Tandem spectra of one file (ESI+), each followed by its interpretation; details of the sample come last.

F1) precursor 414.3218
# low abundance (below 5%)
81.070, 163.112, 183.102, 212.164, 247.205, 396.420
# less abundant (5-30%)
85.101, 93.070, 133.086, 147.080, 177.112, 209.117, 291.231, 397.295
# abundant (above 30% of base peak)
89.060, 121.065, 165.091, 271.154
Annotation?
Ion C23H44NO5+, likely [M+NH4]+ of C23H40O5; structure open. (p = 1.00). Eluted at 10.7 min.
Annotated peaks: 85.101 C6H13+; 93.070 C7H9+; 121.065 C8H9O+; 147.080 C10H11O+; 165.091 C10H13O2+; 209.117 C12H17O3+; 212.164 C12H22NO2+; 271.154 C14H23O5+; 397.295 C23H41O5+ (NH3 lost)
Structure candidates for C23H40O5 [M+NH4]+, most likely first: CCCCCCC(C)(C)c1ccc(OCCOCCOCCOCCO)cc1 (30%); not listed (70%)

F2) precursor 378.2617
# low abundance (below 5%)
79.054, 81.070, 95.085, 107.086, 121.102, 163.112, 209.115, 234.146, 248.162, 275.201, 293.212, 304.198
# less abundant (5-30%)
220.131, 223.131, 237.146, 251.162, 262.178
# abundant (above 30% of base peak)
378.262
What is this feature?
Ion formula probably C20H37NNaO4+. (p = 0.63). Eluted at 10.8 min.
Annotated peaks: 79.054 C6H7+; 81.070 C6H9+; 121.102 C9H13+; 209.115 C10H18NaO3+; 220.131 C11H19NNaO2+; 223.131 C11H20NaO3+; 234.146 C12H21NNaO2+; 237.146 C12H22NaO3+; 248.162 C13H23NNaO2+; 251.162 C13H24NaO3+; 262.178 C14H25NNaO2+; 275.201 C18H27O2+; 293.212 C18H29O3+ (C2H8NNaO lost); 378.262 C20H37NNaO4+ (precursor)

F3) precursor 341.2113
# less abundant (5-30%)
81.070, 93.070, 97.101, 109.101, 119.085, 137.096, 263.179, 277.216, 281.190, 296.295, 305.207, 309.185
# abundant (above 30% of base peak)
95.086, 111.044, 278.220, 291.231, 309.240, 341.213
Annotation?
Ion formula probably C22H29O3+. (p = 0.82). Eluted at 10.8 min.
Annotated peaks: 81.070 C6H9+; 93.070 C7H9+; 95.086 C7H11+; 97.101 C7H13+; 109.101 C8H13+; 111.044 C6H7O2+; 119.085 C9H11+; 137.096 C9H13O+; 263.179 C20H23+ (C2H6O3 lost); 281.190 C20H25O+ (C2H4O2 lost); 309.185 C21H25O2+ (CH4O lost); 341.213 C22H29O3+ (precursor)

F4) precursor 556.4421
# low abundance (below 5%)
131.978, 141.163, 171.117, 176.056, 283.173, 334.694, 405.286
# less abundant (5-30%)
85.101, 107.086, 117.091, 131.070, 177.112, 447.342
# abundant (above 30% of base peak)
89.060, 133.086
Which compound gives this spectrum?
Tentatively Octaethylene glycol monododecyl ether, CCCCCCCCCCCCOCCOCCOCCOCCOCCOCCOCCOCCO or a related isomer (C28H58O9, [M+NH4]+). Class: Organooxygen compounds. (p = 0.55). Eluted at 10.8 min.
Annotated peaks: 85.101 C6H13+; 89.060 C4H9O2+; 107.086 C8H11+; 117.091 C6H13O2+; 131.070 C6H11O3+; 133.086 C6H13O3+; 141.163 C10H21+; 171.117 C13H15+; 177.112 C8H17O4+
Structure candidates for C28H58O9 [M+NH4]+, most likely first: Octaethylene glycol monododecyl ether, CCCCCCCCCCCCOCCOCCOCCOCCOCCOCCOCCOCCO (55%); not listed (45%)

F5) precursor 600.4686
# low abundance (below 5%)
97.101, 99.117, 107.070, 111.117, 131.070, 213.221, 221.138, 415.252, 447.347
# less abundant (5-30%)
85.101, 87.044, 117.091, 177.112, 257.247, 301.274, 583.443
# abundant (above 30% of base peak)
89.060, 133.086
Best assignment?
Tentatively CCCCCCCCCCOCC(C)OCC(C)OCCOCCOCCOCCOCCOCCOCCO or a related isomer (C30H62O10, [M+NH4]+). Class: Organooxygen compounds. (p = 0.50). Eluted at 10.8 min.
Annotated peaks: 85.101 C6H13+; 87.044 C4H7O2+; 89.060 C4H9O2+; 97.101 C7H13+; 111.117 C8H15+; 117.091 C6H13O2+; 133.086 C6H13O3+; 177.112 C8H17O4+; 257.247 C16H33O2+; 301.274 C18H37O3+; 583.443 C30H63O10+ (NH3 lost)
Structure candidates for C30H62O10 [M+NH4]+, most likely first: CCCCCCCCCCOCC(C)OCC(C)OCCOCCOCCOCCOCCOCCOCCO (50%); Polidocanol, CCCCCCCCCCCCOCCOCCOCCOCCOCCOCCOCCOCCOCCO (3%); not listed (47%)

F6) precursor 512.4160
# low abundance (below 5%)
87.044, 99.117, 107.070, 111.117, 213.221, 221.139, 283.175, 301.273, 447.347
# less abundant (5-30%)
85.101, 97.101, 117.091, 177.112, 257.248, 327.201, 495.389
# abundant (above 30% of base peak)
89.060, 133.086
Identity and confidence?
Likely Dodecylheptaglycol, CCCCCCCCCCCCOCCOCCOCCOCCOCCOCCOCCO or a close isomer (C26H54O8, [M+NH4]+). Class: Organooxygen compounds. (p = 0.70). Eluted at 10.9 min.
Annotated peaks: 85.101 C6H13+; 89.060 C4H9O2+; 97.101 C7H13+; 117.091 C6H13O2+; 133.086 C6H13O3+; 177.112 C8H17O4+; 257.248 C16H33O2+; 327.201 C14H31O8+; 495.389 C26H55O8+ (NH3 lost)
Structure candidates for C26H54O8 [M+NH4]+, most likely first: Dodecylheptaglycol, CCCCCCCCCCCCOCCOCCOCCOCCOCCOCCOCCO (70%); not listed (30%)

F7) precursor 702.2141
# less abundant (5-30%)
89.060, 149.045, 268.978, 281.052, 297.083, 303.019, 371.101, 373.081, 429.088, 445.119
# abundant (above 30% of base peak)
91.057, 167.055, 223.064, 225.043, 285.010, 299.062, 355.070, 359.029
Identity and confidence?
Likely siloxane background ion. (p = 0.95). Eluted at 10.9 min.

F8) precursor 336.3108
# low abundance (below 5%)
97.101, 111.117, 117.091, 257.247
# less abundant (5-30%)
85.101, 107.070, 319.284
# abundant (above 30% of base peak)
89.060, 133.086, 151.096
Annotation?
Likely Triethylene Glycol Monododecyl Ether, CCCCCCCCCCCCOCCOCCOCCO or a close isomer (C18H38O4, [M+NH4]+). Class: Organooxygen compounds. (p = 0.72). Eluted at 10.9 min.
Annotated peaks: 85.101 C6H13+; 107.070 C4H11O3+; 151.096 C6H15O4+; 319.284 C18H39O4+ (NH3 lost)
Structure candidates for C18H38O4 [M+NH4]+, most likely first: Triethylene Glycol Monododecyl Ether, CCCCCCCCCCCCOCCOCCOCCO (72%); 2-[2-[2-(10-methylundecoxy)ethoxy]ethoxy]ethanol, CC(C)CCCCCCCCCOCCOCCOCCO (6%); 2-[2-[2-(3-methylundecoxy)ethoxy]ethoxy]ethanol, CCCCCCCCC(C)CCOCCOCCOCCO (5%); 2-[2-[2-(9-methylundecoxy)ethoxy]ethoxy]ethanol, CCC(C)CCCCCCCCOCCOCCOCCO (4%); 2-[2-[2-(5-methylundecoxy)ethoxy]ethoxy]ethanol, CCCCCCC(C)CCCCOCCOCCOCCO (3%); not listed (10%)

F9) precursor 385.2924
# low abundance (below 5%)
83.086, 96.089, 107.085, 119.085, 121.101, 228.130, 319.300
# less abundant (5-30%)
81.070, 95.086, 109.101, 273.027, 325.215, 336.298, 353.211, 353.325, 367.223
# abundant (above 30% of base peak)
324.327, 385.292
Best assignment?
The ion is C20H42NaO5+. This ion alone may not settle the call. Eluted at 10.9 min.

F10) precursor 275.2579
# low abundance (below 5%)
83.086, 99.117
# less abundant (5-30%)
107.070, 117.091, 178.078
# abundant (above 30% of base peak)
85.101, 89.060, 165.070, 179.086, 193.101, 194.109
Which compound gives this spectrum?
By mass alone: 117.091 C6H13O2+, 107.070 C4H11O3+, 89.060 C4H9O2+, 85.101 C6H13+. Possible markers: 89.060 (polyethylene glycol unit). No formula scored well. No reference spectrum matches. Eluted at 10.9 min.

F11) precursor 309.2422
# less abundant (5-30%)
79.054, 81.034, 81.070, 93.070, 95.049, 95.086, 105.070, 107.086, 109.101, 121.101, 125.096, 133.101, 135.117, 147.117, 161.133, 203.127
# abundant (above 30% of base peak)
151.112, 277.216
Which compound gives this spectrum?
Probably FA 18:3;O methyl ester, C19H32O3, as [M+H]+. (p = 0.75). Eluted at 11.0 min.
Annotated peaks: 79.054 C6H7+; 81.034 C5H5O+; 81.070 C6H9+; 93.070 C7H9+; 95.049 C6H7O+; 95.086 C7H11+; 105.070 C8H9+; 107.086 C8H11+; 109.101 C8H13+; 121.101 C9H13+; 125.096 C8H13O+; 133.101 C10H13+; 135.117 C10H15+; 147.117 C11H15+; 151.112 C10H15O+; 161.133 C12H17+; 277.216 C18H29O2+ (CH4O lost)

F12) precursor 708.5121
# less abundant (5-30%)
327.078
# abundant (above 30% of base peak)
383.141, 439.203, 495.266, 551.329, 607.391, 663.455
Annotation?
Losses from the precursor: C2H7N to 663.455. Formula candidates: C44H71NO4P+ (98% of fragment height). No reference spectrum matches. Eluted at 11.0 min.

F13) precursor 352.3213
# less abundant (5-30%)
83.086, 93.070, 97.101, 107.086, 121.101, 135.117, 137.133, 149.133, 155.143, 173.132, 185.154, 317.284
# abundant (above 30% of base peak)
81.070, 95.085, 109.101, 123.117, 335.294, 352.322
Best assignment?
Tentatively the lipid FA 22:3 (C22H38O2, [M+NH4]+). (p = 0.54). Eluted at 11.0 min.
Annotated peaks: 81.070 C6H9+; 83.086 C6H11+; 93.070 C7H9+; 95.085 C7H11+; 97.101 C7H13+; 107.086 C8H11+; 109.101 C8H13+; 121.101 C9H13+; 123.117 C9H15+; 135.117 C10H15+; 137.133 C10H17+; 149.133 C11H17+; 155.143 C10H19O+; 173.132 C13H17+; 185.154 C11H21O2+; 317.284 C22H37O+ (H2O + NH3 lost); 335.294 C22H39O2+ (NH3 lost); 352.322 C22H42NO2+ (precursor)

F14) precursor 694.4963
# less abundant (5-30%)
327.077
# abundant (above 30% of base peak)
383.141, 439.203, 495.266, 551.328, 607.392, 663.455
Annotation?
Losses from the precursor: CH5N to 663.455. Formula candidates: C43H69NO4P+ (98% of fragment height). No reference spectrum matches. Eluted at 11.1 min.

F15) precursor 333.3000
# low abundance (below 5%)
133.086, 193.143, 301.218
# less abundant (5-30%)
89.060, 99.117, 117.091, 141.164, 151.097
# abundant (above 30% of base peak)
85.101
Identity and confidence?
Tentatively 2-[2-(2-tridecoxyethoxy)ethoxy]ethanol, CCCCCCCCCCCCCOCCOCCOCCO or a related isomer (C19H40O4, [M+H]+). Class: Organooxygen compounds. (p = 0.51). Eluted at 11.1 min.
Annotated peaks: 85.101 C6H13+; 99.117 C7H15+; 117.091 C6H13O2+; 141.164 C10H21+; 151.097 C6H15O4+; 193.143 C9H21O4+
Structure candidates for C19H40O4 [M+H]+, most likely first: 1-[1-(1-decoxypropan-2-yloxy)propan-2-yloxy]propan-2-ol, CCCCCCCCCCOCC(C)OCC(C)OCC(C)O (26%); 2-[2-(2-tridecoxyethoxy)ethoxy]ethanol, CCCCCCCCCCCCCOCCOCCOCCO (11%); CC(CO)OCC(C)OCC(C)OC(C)(C)C(C)CC(C)(C)C (3%); not listed (60%)

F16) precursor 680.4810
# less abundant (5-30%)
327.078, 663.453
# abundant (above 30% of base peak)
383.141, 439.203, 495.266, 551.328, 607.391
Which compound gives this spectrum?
[M+NH4]+ of C42H63O4P, probably Tris(2,4-di-tert-butylphenyl)phosphate, CC(C)(C)c1ccc(OP(=O)(Oc2ccc(C(C)(C)C)cc2C(C)(C)C)Oc2ccc(C(C)(C)C)cc2C(C)(C)C)c(C(C)(C)C)c1. Class: Organic phosphoric acids and derivatives. (p = 0.84). Eluted at 11.1 min.
Annotated peaks: 327.078 C18H16O4P+; 383.141 C22H24O4P+; 439.203 C26H32O4P+; 495.266 C30H40O4P+; 551.328 C34H48O4P+; 607.391 C38H56O4P+ (C4H11N lost); 663.453 C42H64O4P+ (NH3 lost)
Structure candidates for C42H63O4P [M+NH4]+, most likely first: Tris(2,4-di-tert-butylphenyl)phosphate, CC(C)(C)c1ccc(OP(=O)(Oc2ccc(C(C)(C)C)cc2C(C)(C)C)Oc2ccc(C(C)(C)C)cc2C(C)(C)C)c(C(C)(C)C)c1 (84%); not listed (16%)

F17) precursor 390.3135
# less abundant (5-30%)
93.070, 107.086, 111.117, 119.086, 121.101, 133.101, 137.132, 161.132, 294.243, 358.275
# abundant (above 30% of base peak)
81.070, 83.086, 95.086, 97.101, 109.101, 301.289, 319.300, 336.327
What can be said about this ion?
By mass alone: 161.132 C12H17+, 137.132 C10H17+, 133.101 C10H13+, 121.101 C9H13+, 119.086 C9H11+, 111.117 C8H15+, 109.101 C8H13+, 107.086 C8H11+, 97.101 C7H13+, 95.086 C7H11+, 93.070 C7H9+, 83.086 C6H11+, 81.070 C6H9+. No formula scored well. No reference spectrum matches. Eluted at 11.1 min.

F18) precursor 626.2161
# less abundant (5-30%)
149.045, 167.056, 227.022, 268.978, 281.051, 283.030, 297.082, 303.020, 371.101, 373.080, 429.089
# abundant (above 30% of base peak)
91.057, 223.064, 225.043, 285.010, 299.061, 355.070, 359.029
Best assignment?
Likely siloxane background ion. (p = 0.95). Eluted at 11.1 min.

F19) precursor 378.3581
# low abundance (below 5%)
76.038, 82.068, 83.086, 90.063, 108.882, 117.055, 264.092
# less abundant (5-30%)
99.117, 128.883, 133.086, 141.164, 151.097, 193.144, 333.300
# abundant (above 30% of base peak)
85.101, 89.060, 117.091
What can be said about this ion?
Ion formula probably C21H48NO4+. Class: Organooxygen compounds. (p = 0.65). Eluted at 11.1 min.
Annotated peaks: 83.086 C6H11+; 85.101 C6H13+; 99.117 C7H15+; 117.055 C5H9O3+; 117.091 C6H13O2+; 141.164 C10H21+; 151.097 C6H15O4+; 193.144 C9H21O4+; 333.300 C19H41O4+ (C2H7N lost)
Structure candidates for C21H44O4 [M+NH4]+, most likely first: 1-[2-[2-(2-propoxyethoxy)ethoxy]ethoxy]dodecane, CCCCCCCCCCCCOCCOCCOCCOCCC (17%); not listed (83%)

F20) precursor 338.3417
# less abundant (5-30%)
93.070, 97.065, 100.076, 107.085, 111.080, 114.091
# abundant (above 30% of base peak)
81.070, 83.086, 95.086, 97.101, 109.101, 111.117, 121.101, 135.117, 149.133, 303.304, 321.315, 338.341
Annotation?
Ion C22H44NO+, likely [M+H]+ of C22H43NO; structure open. Class: Fatty Acyls. (p = 0.98). Eluted at 11.1 min.
Annotated peaks: 81.070 C6H9+; 83.086 C6H11+; 93.070 C7H9+; 95.086 C7H11+; 97.065 C6H9O+; 97.101 C7H13+; 100.076 C5H10NO+; 107.085 C8H11+; 109.101 C8H13+; 111.080 C7H11O+; 111.117 C8H15+; 114.091 C6H12NO+; 121.101 C9H13+; 135.117 C10H15+; 149.133 C11H17+; 303.304 C22H39+ (H2O + NH3 lost); 321.315 C22H41O+ (NH3 lost); 338.341 C22H44NO+ (precursor)

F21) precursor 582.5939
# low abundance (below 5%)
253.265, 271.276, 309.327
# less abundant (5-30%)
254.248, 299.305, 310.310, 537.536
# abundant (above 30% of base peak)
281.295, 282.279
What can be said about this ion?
Tentatively N-[2-(hexadecanoylamino)ethyl]octadecanamide, CCCCCCCCCCCCCCCCCC(=O)NCCNC(=O)CCCCCCCCCCCCCCC or a related isomer (C36H72N2O2, [M+NH4]+). (p = 0.64). Eluted at 11.2 min.
Annotated peaks: 254.248 C16H32NO+; 281.295 C18H37N2+; 282.279 C18H36NO+; 299.305 C18H39N2O+; 310.310 C20H40NO+; 537.536 C34H69N2O2+ (C2H7N lost)
Structure candidates for C36H72N2O2 [M+NH4]+, most likely first: N-[2-(hexadecanoylamino)ethyl]octadecanamide, CCCCCCCCCCCCCCCCCC(=O)NCCNC(=O)CCCCCCCCCCCCCCC (64%); not listed (36%)

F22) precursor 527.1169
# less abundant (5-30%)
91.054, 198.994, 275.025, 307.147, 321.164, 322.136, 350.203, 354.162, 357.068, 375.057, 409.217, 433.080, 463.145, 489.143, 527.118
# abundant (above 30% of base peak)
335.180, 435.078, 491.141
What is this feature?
Losses from the precursor: HCl to 491.141. By mass alone: 91.054 C7H7+. Possible markers: 91.054 (benzyl or tropylium). No formula scored well. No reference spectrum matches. Eluted at 11.2 min.

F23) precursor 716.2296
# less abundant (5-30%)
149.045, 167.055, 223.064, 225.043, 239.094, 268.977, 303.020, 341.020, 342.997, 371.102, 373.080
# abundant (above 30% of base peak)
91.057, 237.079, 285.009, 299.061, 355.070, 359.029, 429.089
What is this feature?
Likely siloxane background ion. (p = 0.95). Eluted at 11.2 min.

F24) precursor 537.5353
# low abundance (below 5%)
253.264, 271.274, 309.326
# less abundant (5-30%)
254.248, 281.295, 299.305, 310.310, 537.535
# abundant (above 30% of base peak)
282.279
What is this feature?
Tentatively N-[2-(hexadecanoylamino)ethyl]hexadecanamide, CCCCCCCCCCCCCCCC(=O)NCCNC(=O)CCCCCCCCCCCCCCC or a related isomer (C34H68N2O2, [M+H]+). Class: Fatty Acyls. (p = 0.57). Eluted at 11.2 min.
Annotated peaks: 254.248 C16H32NO+; 281.295 C18H37N2+; 282.279 C18H36NO+; 299.305 C18H39N2O+; 310.310 C20H40NO+; 537.535 C34H69N2O2+ (precursor)
Structure candidates for C34H68N2O2 [M+H]+, most likely first: N-[2-(hexadecanoylamino)ethyl]hexadecanamide, CCCCCCCCCCCCCCCC(=O)NCCNC(=O)CCCCCCCCCCCCCCC (57%); CCCCCCCCCCCCCCCCCC(=O)NCCNC(=O)CCCCCCCCCCCCC (in silico) (4%); not listed (39%)

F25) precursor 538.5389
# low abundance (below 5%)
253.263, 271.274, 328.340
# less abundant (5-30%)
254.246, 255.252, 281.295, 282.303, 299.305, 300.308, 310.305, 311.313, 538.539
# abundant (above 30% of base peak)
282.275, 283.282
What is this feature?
The ion is C34H69N2O2+. The selected precursor is its M+1 isotope peak. Eluted at 11.2 min.

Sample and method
Source given for the study: environmental samples
Instrument: Q Exactive
Study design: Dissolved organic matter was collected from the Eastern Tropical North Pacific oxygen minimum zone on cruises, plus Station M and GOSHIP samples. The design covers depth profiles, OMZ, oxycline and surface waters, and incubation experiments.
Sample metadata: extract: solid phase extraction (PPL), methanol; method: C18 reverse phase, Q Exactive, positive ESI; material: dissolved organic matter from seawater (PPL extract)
Dataset: Lab ETNP 2017 and 2018
MassIVE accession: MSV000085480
